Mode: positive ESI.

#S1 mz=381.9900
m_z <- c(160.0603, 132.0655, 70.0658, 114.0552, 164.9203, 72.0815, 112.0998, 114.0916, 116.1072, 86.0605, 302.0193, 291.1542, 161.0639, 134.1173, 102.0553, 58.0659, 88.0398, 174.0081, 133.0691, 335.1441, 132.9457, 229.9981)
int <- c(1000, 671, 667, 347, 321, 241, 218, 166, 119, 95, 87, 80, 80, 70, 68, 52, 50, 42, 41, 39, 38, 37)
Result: Fragments with one fitting formula: 132.0655 C5H10NO3+, 116.1072 C6H14NO+, 114.0916 C6H12NO+, 114.0552 C5H8NO2+, 102.0553 C4H8NO2+, 86.0605 C4H8NO+, 72.0815 C4H10N+, 70.0658 C4H8N+. No formula scored well. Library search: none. It comes off at 3.4 min.

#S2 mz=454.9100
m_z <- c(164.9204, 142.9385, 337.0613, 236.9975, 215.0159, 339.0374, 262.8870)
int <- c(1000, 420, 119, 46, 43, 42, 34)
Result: Likely inorganic or metal-containing ion. Estimated probability 0.65. It comes off at 3.4 min.

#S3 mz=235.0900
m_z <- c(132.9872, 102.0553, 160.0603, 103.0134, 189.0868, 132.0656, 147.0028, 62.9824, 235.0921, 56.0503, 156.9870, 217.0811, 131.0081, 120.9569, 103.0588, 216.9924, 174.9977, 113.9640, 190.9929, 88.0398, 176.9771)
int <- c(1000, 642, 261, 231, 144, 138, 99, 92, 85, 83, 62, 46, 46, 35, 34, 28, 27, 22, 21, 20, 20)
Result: No formula scored well. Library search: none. It comes off at 3.4 min.

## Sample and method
Species: Theonella swinhoei
Instrument: Q Exactive
Study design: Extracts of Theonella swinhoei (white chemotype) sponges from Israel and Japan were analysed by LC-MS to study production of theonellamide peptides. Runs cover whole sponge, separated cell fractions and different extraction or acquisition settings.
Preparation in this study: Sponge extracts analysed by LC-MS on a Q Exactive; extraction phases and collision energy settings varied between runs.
Data set: Theonella swinhoei (white chemotype)
